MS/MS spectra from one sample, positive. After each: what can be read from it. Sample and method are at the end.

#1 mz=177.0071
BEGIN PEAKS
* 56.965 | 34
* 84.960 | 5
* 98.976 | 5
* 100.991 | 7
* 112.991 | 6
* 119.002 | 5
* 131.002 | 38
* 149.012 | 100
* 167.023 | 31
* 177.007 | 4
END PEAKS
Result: Reads as calcium adduct ion (CaC4H9O5+). Confidence 0.97. RT = 245 s

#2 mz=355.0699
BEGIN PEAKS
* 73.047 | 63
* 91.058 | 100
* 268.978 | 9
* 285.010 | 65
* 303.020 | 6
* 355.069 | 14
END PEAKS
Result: Reads as siloxane background ion. Confidence 0.95. RT = 245 s

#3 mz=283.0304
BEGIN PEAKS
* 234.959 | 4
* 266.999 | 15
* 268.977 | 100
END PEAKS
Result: Reads as inorganic or metal-containing ion. Confidence 0.80. RT = 246 s

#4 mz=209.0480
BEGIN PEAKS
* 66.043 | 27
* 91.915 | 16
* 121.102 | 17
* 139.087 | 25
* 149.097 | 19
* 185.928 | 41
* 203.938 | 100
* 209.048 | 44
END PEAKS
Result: Reads as inorganic or metal-containing ion. Confidence 0.80. RT = 246 s

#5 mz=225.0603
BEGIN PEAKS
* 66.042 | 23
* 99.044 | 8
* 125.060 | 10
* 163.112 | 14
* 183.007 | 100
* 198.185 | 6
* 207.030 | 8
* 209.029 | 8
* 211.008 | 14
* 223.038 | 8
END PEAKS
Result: Unassigned. RT = 246 s

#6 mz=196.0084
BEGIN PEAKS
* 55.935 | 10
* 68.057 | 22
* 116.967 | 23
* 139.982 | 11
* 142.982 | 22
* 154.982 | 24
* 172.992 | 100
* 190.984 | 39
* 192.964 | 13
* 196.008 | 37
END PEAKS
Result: Reads as inorganic or metal-containing ion. Confidence 0.80. RT = 246 s

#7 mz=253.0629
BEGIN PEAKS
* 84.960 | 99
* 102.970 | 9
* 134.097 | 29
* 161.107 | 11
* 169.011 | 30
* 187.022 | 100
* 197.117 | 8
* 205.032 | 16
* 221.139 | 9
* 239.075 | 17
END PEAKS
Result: Low-mass fragments fit 134.097 C9H12N+. RT = 247 s

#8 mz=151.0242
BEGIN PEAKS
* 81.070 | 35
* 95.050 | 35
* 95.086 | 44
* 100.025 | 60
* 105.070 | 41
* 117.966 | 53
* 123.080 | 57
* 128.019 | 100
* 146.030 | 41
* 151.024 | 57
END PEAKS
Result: Unassigned. RT = 248 s

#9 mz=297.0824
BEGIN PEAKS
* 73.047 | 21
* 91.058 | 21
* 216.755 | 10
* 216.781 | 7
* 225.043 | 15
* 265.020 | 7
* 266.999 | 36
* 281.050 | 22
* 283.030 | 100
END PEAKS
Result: Reads as iron adduct ion (FeC10H25O4S+). Confidence 0.68. RT = 248 s

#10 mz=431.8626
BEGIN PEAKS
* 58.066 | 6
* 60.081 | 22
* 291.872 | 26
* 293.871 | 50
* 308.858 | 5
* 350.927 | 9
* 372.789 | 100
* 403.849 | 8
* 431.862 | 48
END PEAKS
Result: Reads as inorganic or metal-containing ion. Confidence 0.80. RT = 248 s

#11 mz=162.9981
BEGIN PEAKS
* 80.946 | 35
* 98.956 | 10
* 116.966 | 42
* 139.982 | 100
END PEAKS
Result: Reads as inorganic or metal-containing ion. Confidence 0.80. RT = 249 s

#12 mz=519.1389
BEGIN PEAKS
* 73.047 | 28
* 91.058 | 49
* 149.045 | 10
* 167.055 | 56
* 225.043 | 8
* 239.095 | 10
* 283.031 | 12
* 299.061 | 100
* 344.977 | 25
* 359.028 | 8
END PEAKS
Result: Reads as siloxane background ion. Confidence 0.95. RT = 249 s

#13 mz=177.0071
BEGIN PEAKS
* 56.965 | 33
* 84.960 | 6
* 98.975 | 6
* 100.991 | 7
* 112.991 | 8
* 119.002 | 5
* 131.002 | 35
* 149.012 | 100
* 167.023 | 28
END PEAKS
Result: Reads as calcium adduct ion (CaC4H9O5+). Confidence 0.97. RT = 251 s

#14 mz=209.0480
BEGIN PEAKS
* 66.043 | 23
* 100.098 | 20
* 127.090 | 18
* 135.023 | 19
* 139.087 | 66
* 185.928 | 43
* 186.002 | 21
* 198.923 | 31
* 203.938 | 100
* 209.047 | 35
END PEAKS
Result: Reads as inorganic or metal-containing ion. A better scan would help confirm this. Confidence 0.78. RT = 251 s

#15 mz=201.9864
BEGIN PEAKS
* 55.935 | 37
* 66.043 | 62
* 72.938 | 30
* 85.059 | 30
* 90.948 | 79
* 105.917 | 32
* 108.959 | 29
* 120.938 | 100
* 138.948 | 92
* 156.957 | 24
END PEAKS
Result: Reads as inorganic or metal-containing ion. Confidence 0.80. RT = 251 s

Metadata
Organism: Rivularia sp.
MS platform: Q Exactive HF
Sample metadata: material: cyanobacterial biofilm crude extract
Project: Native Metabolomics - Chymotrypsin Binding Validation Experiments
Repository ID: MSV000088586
